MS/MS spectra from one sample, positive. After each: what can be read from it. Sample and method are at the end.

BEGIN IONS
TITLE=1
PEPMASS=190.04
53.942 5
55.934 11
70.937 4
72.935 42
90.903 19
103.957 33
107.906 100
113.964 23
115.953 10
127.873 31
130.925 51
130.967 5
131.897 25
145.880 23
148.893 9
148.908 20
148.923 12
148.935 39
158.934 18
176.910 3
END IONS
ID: Likely inorganic or metal-containing ion. A better scan would help confirm this. Eluted at 1191 s.

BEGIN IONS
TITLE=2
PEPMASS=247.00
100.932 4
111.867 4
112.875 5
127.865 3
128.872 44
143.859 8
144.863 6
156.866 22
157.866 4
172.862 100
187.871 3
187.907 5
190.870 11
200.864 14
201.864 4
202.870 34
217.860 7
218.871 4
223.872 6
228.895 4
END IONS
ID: Likely inorganic or metal-containing ion. Eluted at 1190 s.

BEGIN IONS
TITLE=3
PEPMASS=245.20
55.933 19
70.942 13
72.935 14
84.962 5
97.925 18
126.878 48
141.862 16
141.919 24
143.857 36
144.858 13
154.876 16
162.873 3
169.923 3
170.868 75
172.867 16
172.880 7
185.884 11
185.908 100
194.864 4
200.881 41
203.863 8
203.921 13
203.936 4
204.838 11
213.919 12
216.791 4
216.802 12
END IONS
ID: Likely inorganic or metal-containing ion. A better scan would help confirm this. Eluted at 1190 s.

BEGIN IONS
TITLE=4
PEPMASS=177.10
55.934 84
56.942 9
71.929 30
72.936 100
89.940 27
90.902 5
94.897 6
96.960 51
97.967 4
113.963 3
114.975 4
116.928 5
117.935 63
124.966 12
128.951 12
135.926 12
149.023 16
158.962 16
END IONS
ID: Likely inorganic or metal-containing ion. Eluted at 1189 s.

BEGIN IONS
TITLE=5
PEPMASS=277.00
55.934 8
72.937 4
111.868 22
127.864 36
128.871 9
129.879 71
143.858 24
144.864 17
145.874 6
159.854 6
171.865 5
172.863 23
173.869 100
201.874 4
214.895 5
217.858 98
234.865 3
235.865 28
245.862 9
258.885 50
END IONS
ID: Likely inorganic or metal-containing ion. Eluted at 1190 s.

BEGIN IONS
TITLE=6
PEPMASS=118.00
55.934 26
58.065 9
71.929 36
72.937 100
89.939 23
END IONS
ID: Likely inorganic or metal-containing ion. Eluted at 1189 s.

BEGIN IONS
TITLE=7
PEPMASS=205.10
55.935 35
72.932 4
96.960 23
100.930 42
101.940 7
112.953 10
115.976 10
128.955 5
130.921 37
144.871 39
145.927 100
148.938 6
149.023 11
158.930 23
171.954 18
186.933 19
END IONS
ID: Likely inorganic or metal-containing ion. A better scan would help confirm this. Eluted at 1190 s.

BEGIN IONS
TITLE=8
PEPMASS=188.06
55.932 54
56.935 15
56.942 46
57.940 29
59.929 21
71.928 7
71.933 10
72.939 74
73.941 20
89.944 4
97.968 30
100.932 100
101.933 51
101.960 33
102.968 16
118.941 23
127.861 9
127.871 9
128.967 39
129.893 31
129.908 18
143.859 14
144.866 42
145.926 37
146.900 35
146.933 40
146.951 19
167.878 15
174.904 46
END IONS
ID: Likely inorganic or metal-containing ion. Eluted at 1191 s.

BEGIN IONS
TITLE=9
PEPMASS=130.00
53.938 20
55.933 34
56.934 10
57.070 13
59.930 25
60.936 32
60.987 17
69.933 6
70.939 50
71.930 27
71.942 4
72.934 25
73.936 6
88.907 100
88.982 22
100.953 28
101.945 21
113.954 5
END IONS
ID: Likely inorganic or metal-containing ion. Eluted at 1190 s.

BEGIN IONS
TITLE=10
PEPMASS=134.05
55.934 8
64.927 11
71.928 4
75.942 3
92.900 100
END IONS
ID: Likely inorganic or metal-containing ion. Eluted at 1191 s.

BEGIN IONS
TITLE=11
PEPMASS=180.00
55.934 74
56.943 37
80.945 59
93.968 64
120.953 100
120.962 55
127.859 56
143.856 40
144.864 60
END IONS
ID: Likely inorganic or metal-containing ion. A better scan would help confirm this. Eluted at 1190 s.

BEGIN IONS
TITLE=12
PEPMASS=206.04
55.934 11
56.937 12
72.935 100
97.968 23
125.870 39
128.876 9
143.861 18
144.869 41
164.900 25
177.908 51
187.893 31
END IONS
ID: Likely inorganic or metal-containing ion. A better scan would help confirm this. Eluted at 1191 s.

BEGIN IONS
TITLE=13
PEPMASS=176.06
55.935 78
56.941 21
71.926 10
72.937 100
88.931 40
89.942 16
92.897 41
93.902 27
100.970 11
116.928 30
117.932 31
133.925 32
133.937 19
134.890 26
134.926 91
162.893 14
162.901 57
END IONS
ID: Likely inorganic or metal-containing ion. Eluted at 1191 s.

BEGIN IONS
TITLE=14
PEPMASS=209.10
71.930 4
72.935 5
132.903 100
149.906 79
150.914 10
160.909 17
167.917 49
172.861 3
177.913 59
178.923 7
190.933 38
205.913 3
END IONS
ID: Likely inorganic or metal-containing ion. Eluted at 1190 s.

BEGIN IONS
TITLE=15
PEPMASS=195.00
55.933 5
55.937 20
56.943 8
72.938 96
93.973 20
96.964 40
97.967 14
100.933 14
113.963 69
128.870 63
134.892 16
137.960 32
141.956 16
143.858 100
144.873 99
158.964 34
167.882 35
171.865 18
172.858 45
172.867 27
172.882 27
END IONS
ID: Likely inorganic or metal-containing ion. Eluted at 1190 s.

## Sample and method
Species: Mus musculus
Acquired on: ABI Sciex 5600 TripleTOF
Genotype: wild type
Treatment: untreated control
Material: serum
Sample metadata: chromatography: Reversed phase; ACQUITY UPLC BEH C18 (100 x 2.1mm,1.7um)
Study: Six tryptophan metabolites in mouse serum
